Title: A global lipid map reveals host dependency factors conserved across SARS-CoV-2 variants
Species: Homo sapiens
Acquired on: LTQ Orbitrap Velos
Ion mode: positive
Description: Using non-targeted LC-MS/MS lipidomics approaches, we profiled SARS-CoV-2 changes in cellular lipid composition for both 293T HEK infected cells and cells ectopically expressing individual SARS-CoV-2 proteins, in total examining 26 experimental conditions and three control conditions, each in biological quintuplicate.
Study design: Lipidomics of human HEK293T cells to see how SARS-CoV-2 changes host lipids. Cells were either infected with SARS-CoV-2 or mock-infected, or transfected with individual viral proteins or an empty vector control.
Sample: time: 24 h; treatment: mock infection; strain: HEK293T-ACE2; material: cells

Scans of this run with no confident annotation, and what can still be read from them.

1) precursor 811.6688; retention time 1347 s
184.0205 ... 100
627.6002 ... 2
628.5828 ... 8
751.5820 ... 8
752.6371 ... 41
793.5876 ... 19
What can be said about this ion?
The ion is C47H92N2O6P+. This scan alone may not settle the call. Some main peaks are unassigned, so the spectrum may be mixed.

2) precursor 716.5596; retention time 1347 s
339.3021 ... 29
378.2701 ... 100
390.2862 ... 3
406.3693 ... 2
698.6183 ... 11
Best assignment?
Ion formula probably C40H79NO7P+. This scan alone may not settle the call.

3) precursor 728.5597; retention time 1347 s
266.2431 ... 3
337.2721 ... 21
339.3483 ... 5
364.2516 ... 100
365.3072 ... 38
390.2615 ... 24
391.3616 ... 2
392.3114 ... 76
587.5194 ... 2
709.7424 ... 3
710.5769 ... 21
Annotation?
Ion formula probably C41H79NO7P+.

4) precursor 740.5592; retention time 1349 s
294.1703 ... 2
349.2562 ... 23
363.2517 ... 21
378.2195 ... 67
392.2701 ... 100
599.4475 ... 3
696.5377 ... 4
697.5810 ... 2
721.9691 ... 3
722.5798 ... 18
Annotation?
The ion is C42H79NO7P+. This scan alone may not settle the call.
Peak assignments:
  378.2195: C21H33NO3P+

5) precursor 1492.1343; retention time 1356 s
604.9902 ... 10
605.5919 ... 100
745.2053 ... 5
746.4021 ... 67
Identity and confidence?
Ion formula probably C82H161N2O16P2+. Another ion of the same compound would help confirm this. Some main peaks are unassigned, so the spectrum may be mixed.

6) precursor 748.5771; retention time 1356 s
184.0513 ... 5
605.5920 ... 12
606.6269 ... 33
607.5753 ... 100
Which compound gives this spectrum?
Ion formula probably C41H81NO8P+. What was isolated is the M+2 isotope of that ion.

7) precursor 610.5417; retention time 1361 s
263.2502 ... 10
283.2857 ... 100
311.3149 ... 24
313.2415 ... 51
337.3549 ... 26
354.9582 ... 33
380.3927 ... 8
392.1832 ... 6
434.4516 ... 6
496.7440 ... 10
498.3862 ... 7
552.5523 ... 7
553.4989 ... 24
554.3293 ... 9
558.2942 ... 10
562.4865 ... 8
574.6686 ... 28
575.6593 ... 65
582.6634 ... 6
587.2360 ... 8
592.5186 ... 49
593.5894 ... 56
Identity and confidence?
Ion formula probably C37H72NO5+. This scan alone may not settle the call. Some main peaks are unassigned, so the spectrum may be mixed.

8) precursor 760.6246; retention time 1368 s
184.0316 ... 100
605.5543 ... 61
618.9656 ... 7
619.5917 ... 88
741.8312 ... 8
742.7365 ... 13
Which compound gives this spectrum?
Likely formula C43H86NO7P ([M+H]+, ion C43H87NO7P+). This scan alone may not settle the call.
Peak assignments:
  605.5543: C39H73O4+

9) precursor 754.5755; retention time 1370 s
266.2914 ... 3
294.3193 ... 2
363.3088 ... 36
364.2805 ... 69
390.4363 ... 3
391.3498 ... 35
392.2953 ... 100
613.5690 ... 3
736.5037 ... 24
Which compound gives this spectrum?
The ion is C43H81NO7P+. Likely class: Glycerophospholipids. This scan alone may not settle the call.

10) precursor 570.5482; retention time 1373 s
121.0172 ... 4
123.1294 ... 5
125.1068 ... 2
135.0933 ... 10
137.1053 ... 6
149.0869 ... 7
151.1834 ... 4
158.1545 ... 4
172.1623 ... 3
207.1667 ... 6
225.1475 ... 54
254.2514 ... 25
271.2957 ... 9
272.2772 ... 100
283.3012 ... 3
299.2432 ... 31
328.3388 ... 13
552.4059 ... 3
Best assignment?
Ion formula probably C35H72NO4+. This scan alone may not settle the call. Some main peaks are unassigned, so the spectrum may be mixed.

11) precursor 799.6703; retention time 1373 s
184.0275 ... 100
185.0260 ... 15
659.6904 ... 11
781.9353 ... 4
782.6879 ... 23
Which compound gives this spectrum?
Ion formula probably C46H92N2O6P+. This scan alone may not settle the call.

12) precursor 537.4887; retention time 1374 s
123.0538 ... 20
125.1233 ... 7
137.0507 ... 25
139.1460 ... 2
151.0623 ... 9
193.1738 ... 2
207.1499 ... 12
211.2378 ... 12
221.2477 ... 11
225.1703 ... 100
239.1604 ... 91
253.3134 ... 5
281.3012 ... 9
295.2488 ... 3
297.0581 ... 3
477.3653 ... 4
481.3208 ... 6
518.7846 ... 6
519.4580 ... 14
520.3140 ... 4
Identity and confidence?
The ion is C34H65O4+. This scan alone may not settle the call. Some main peaks are unassigned, so the spectrum may be mixed.

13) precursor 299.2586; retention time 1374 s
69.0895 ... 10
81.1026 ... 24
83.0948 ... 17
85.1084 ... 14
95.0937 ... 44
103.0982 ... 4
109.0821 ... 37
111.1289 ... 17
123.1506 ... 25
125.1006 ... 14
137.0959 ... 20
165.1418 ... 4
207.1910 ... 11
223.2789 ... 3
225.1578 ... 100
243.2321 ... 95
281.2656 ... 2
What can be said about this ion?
Likely formula C18H34O3 ([M+H]+, ion C18H35O3+). Some main peaks are unassigned, so the spectrum may be mixed.

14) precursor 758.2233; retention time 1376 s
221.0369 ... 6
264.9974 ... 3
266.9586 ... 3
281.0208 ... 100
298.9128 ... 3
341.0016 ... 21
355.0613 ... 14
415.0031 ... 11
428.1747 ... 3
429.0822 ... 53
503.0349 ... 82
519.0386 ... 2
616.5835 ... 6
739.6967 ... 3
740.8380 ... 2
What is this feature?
Reads as siloxane background ion. This scan alone may not settle the call.

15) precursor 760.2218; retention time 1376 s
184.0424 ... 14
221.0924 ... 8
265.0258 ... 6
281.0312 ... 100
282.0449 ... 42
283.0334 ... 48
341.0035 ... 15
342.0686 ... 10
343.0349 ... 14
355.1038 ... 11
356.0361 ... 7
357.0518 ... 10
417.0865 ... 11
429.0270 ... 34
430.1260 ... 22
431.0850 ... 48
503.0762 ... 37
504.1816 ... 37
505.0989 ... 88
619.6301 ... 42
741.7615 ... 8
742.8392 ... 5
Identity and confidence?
Reads as siloxane background ion. This scan alone may not settle the call.

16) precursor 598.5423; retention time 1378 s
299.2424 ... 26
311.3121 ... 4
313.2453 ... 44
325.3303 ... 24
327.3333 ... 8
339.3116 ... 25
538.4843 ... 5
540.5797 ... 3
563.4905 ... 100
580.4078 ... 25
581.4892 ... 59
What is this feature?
Ion formula probably C36H72NO5+. Some main peaks are unassigned, so the spectrum may be mixed.

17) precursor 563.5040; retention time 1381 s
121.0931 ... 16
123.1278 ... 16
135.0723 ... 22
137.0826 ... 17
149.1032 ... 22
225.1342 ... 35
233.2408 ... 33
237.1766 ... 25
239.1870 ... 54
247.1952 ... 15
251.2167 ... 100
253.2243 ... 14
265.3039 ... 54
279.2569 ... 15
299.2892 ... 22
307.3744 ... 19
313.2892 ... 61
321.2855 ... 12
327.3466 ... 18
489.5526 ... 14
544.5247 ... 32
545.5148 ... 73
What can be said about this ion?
The ion is C36H67O4+. This scan alone may not settle the call. Some main peaks are unassigned, so the spectrum may be mixed.

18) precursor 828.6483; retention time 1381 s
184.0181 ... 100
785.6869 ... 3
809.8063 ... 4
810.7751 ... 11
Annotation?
Ion formula probably C47H91NO8P+. This scan alone may not settle the call. Some main peaks are unassigned, so the spectrum may be mixed.

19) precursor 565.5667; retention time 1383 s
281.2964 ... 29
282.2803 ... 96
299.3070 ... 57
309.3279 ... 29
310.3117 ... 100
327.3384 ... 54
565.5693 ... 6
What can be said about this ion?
Likely N-[2-(hexadecanoylamino)ethyl]octadecanamide, CCCCCCCCCCCCCCCCCC(=O)NCCNC(=O)CCCCCCCCCCCCCCC or a close isomer (C36H72N2O2, [M+H]+). Likely class: Fatty Acyls.
Peak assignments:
  565.5693: C36H73N2O2+ (precursor)
  327.3384: C20H43N2O+
  310.3117: C20H40NO+
  309.3279: C20H41N2+
  299.3070: C18H39N2O+
  282.2803: C18H36NO+
  281.2964: C18H37N2+
Chance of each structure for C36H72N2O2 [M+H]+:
  N-[2-(hexadecanoylamino)ethyl]octadecanamide, CCCCCCCCCCCCCCCCCC(=O)NCCNC(=O)CCCCCCCCCCCCCCC (73%)
  something else (27%)

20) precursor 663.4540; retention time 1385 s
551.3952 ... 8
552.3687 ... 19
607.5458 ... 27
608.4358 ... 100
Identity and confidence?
[M+H]+ of C42H63O4P, probably Tris(2,4-di-tert-butylphenyl)phosphate, CC(C)(C)c1ccc(OP(=O)(Oc2ccc(C(C)(C)C)cc2C(C)(C)C)Oc2ccc(C(C)(C)C)cc2C(C)(C)C)c(C(C)(C)C)c1. Likely class: Organic phosphoric acids and derivatives. This scan alone may not settle the call.
Peak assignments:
  608.4358: C39H61O3P+•
Chance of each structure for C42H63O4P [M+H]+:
  Tris(2,4-di-tert-butylphenyl)phosphate, CC(C)(C)c1ccc(OP(=O)(Oc2ccc(C(C)(C)C)cc2C(C)(C)C)Oc2ccc(C(C)(C)C)cc2C(C)(C)C)c(C(C)(C)C)c1 (77%)
  something else (23%)

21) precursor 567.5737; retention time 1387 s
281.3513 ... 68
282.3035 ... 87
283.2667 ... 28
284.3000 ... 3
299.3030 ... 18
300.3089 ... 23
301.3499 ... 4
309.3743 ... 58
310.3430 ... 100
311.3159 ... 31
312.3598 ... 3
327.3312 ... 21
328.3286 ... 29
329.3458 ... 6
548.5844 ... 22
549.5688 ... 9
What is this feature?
Ion formula probably C36H73N2O2+. What was isolated is the M+2 isotope of that ion.

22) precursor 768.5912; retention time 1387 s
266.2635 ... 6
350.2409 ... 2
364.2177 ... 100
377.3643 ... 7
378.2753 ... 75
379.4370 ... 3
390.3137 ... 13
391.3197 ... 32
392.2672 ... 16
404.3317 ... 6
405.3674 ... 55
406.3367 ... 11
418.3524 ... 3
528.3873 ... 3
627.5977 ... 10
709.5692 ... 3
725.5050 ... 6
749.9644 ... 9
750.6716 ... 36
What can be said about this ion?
Ion formula probably C44H83NO7P+. Likely class: Glycerophospholipids.
Peak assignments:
  390.3137: C21H45NO3P+
  364.2177: C21H33O3P+•
